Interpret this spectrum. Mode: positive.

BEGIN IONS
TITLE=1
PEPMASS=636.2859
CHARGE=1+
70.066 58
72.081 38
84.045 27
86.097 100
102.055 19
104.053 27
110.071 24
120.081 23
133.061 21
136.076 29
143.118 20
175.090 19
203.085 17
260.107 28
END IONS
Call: Tentative composition C27H43N5NaO11+. Another ion of the same compound would help confirm this. Estimated probability 0.75. Retention 2.6 min.
Fragment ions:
  260.107 C18H14NO+
  203.085 C16H11+
  143.118 C7H15N2O+
  136.076 C8H10NO+
  133.061 C4H9N2O3+
  120.081 C8H10N+
  110.071 C5H8N3+
  102.055 C4H8NO2+
  86.097 C5H12N+
  84.045 C4H6NO+
  72.081 C4H10N+
  70.066 C4H8N+

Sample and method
Organism: Mus musculus
Mass spectrometer: Q Exactive
Method: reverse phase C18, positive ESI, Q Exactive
Extract: methanol-water (1:1)
Dataset: ABX 3D Mouse Plates 1-16
Keywords: 3DMouse
